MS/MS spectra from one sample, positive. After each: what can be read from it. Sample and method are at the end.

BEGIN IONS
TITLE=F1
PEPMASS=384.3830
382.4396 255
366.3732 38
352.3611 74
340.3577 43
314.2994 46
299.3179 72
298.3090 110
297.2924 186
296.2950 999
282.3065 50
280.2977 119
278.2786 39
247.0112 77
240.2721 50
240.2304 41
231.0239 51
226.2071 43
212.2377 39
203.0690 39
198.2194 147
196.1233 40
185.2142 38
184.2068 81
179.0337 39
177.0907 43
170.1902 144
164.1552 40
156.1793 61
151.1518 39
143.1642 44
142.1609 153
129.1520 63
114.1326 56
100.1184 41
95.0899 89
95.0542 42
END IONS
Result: Ion formula probably C24H50NO2+. A better scan would help confirm this. It comes off at 541 s.
Peak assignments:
  352.3611 = C23H46NO+ (loss of CH4O)
  340.3577 = C22H46NO+ (loss of C2H4O)
  296.2950 = C19H38NO+ (loss of C5H12O)
  184.2068 = C12H26N+
  170.1902 = C11H24N+

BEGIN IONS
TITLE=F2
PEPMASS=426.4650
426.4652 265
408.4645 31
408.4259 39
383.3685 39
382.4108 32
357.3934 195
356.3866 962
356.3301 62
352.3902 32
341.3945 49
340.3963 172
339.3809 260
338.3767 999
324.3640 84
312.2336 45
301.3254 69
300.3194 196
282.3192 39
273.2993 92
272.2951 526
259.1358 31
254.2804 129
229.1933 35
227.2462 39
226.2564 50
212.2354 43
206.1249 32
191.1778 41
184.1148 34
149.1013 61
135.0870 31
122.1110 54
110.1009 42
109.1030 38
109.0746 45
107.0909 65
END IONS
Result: Ion formula probably C28H60NO+. A better scan would help confirm this. It comes off at 545 s.

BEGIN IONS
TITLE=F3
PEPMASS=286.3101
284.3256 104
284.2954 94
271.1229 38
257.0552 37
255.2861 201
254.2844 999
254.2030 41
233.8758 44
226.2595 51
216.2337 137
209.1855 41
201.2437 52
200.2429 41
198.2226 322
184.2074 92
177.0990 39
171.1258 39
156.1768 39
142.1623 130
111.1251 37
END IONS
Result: Likely formula C18H39NO ([M+H]+, ion C18H40NO+). A better scan would help confirm this. It comes off at 548 s.
Peak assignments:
  254.2844 = C17H36N+ (loss of CH4O)
  216.2337 = C13H30NO+ (loss of C5H10)
  198.2226 = C13H28N+ (loss of C5H12O)
  184.2074 = C12H26N+

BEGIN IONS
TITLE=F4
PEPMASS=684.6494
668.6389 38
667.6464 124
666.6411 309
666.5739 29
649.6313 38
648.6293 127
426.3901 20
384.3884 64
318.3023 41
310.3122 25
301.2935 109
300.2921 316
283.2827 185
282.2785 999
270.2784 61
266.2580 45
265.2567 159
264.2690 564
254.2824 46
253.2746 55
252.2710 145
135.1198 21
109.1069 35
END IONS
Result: Ion formula probably C42H86NO5+. A better scan would help confirm this. It comes off at 551 s.
Peak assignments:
  666.6411 = C42H84NO4+ (loss of H2O)
  648.6293 = C42H82NO3+ (loss of 2 H2O)
  318.3023 = C18H40NO3+
  300.2921 = C18H38NO2+
  264.2690 = C18H34N+
  252.2710 = C17H34N+

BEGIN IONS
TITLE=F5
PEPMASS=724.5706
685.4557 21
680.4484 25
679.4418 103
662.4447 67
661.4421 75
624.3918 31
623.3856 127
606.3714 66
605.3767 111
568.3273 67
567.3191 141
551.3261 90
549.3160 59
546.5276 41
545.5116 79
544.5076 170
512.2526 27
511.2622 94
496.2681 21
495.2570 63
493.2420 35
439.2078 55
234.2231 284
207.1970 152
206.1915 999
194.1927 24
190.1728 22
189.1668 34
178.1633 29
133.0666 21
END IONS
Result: Tentatively the lipid HexCer 36:3;O2 (C42H77NO8, [M+H]+). It comes off at 552 s.
Peak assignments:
  546.5276 = C36H68NO2+
  234.2231 = C16H28N+
  206.1915 = C14H24N+

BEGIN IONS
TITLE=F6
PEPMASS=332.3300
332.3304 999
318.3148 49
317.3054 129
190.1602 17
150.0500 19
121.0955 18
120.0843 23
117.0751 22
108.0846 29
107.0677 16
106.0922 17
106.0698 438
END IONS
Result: Ion formula C23H42N+; adduct and structure open. A better scan would help confirm this. It comes off at 556 s.

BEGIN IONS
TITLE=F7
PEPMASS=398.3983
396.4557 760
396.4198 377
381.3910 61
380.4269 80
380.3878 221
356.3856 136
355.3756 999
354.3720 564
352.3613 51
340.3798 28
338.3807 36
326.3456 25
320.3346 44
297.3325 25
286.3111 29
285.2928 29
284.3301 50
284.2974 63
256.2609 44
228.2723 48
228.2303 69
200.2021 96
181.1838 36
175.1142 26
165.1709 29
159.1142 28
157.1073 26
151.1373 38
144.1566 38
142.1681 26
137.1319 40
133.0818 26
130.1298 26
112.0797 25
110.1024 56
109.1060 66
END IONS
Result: Ion formula probably C25H52NO2+. A better scan would help confirm this. Some main peaks are unassigned, so the spectrum may be mixed. It comes off at 558 s.

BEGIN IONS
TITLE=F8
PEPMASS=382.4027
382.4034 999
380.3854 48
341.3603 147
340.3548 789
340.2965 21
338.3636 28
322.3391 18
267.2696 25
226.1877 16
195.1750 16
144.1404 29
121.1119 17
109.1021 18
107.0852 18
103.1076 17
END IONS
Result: Ion formula probably C25H52NO+. A better scan would help confirm this. It comes off at 559 s.

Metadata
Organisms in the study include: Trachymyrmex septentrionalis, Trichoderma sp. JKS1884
MS platform: maXis
Sample metadata: material: ants; time: day 2; extract: dichloromethane:methanol 2:1; treatment: Trichoderma sp. JKS1884
Dataset: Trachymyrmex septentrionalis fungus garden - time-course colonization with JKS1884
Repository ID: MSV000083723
